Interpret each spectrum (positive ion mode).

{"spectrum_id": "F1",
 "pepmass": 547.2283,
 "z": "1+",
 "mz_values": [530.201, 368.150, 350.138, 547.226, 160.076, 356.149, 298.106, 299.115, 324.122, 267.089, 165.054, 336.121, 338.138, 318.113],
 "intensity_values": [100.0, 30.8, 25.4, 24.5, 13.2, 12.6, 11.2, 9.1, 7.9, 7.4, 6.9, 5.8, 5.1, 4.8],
 "assignment": ["C27H32NO10+ loss of NH3", "C21H22NO5+ loss of C6H13NO5", "C21H20NO4+ loss of C6H15NO6", "C27H35N2O10+ precursor", "C10H10NO+", "C20H22NO5+ loss of C7H13NO5", "C14H18O7+•", "", "", "", "C9H9O3+", "", "", ""]}
Interpretation: Tentatively C=CC1C(OC2OC(CO)C(O)C(O)C2O)OC=C(C(=O)OC)C1CC1NCCc2c1[nH]c1ccc(O)cc21 or a related isomer (C27H34N2O10, [M+H]+). Confidence 0.51. RT 3.8 min.
Possible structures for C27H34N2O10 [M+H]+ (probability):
- C=CC1C(OC2OC(CO)C(O)C(O)C2O)OC=C(C(=O)OC)C1CC1NCCc2c1[nH]c1ccc(O)cc21: 0.27
- C=CC1C(OC2OC(CO)C(O)C(O)C2O)OC=C(C(=O)OC)C1CC1NCCc2c1[nH]c1c(O)cccc21 (in silico): 0.03
- not listed: 0.70

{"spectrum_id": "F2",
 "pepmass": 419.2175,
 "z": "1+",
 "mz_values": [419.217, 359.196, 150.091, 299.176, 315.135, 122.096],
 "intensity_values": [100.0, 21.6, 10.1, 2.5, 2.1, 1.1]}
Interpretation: Ion C22H31N2O6+, likely [M+H]+ of C22H30N2O6; structure open. RT 3.8 min.

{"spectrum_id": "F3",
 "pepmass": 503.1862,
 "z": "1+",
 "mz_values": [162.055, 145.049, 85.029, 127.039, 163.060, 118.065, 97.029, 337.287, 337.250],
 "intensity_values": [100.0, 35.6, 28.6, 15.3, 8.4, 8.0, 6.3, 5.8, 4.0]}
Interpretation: Ranked ion formulas (unconfirmed): C21H31N2O12+ (score 0.37, explains 77%). Small ions: 145.049 C6H9O4+, 127.039 C6H7O3+, 118.065 C8H8N+, 97.029 C5H5O2+, 85.029 C4H5O2+. RT 3.8 min.

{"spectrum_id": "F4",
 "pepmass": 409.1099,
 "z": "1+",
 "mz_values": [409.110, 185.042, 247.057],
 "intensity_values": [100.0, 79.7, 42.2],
 "assignment": ["C17H22NaO10+ precursor", "C6H10NaO5+", "C11H12NaO5+ loss of C6H10O5"]}
Interpretation: Ion C17H22NaO10+, likely [M+Na]+ of C17H22O10; structure open. Confidence 0.77. RT 3.9 min.

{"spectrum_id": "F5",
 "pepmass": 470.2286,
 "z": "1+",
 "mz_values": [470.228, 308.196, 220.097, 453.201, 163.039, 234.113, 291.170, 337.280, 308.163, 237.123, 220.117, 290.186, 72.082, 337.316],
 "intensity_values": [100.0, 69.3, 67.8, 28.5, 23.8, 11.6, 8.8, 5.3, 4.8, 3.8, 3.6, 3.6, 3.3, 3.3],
 "assignment": ["C25H32N3O6+ precursor", "C16H26N3O3+ loss of C9H6O3", "C12H14NO3+", "C25H29N2O6+ loss of NH3", "C9H7O3+", "C13H16NO3+", "C16H23N2O3+ loss of C9H9NO3", "", "", "", "", "C16H24N3O2+ loss of C9H8O4", "C4H10N+", ""]}
Interpretation: Tentatively NCCCN(CCCCNC(=O)C=Cc1ccc(O)c(O)c1)C(=O)C=Cc1ccc(O)c(O)c1 or a related isomer (C25H31N3O6, [M+H]+). Confidence 0.52. RT 3.9 min.
Possible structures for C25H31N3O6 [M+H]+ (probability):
- Di-caffeoyl-spermidine, O=C(C=Cc1ccc(O)c(O)c1)NCCCCNCCCNC(=O)C=Cc1ccc(O)c(O)c1: 0.30
- NCCCCN(CCCNC(=O)C=Cc1ccc(O)c(O)c1)C(=O)C=Cc1ccc(O)c(O)c1: 0.11
- NCCCN(CCCCNC(=O)C=Cc1ccc(O)c(O)c1)C(=O)C=Cc1ccc(O)c(O)c1: 0.06
- not listed: 0.53

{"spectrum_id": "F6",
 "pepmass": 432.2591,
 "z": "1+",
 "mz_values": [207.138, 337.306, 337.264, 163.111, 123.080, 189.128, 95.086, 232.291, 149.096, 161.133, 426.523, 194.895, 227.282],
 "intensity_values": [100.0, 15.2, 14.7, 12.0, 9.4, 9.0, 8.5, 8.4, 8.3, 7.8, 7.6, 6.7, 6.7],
 "assignment": ["C13H19O2+", "", "", "C11H15O+", "C8H11O+", "C13H17O+", "C7H11+", "", "C10H13O+", "C12H17+", "", "", ""]}
Interpretation: Ion C21H38NO8+, likely [M+NH4]+ of C21H34O8; structure open. This scan alone may not settle the call. Confidence 0.76. RT 3.9 min.

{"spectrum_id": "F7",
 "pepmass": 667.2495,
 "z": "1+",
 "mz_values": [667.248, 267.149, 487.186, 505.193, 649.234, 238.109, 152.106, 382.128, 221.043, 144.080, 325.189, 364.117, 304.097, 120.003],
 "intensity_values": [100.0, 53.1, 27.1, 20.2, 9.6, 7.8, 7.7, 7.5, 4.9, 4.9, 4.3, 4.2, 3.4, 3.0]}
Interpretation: Ion formula probably C32H41O15+. The selected precursor is its M+2 isotope peak. RT 4.0 min.

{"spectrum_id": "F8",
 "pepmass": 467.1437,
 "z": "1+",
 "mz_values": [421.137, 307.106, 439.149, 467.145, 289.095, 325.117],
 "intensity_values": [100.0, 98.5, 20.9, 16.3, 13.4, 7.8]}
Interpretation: Reads as metal adduct ion. Confidence 0.72. RT 4.0 min.

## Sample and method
Species: Catharanthus
Acquired on: Orbitrap Fusion
Study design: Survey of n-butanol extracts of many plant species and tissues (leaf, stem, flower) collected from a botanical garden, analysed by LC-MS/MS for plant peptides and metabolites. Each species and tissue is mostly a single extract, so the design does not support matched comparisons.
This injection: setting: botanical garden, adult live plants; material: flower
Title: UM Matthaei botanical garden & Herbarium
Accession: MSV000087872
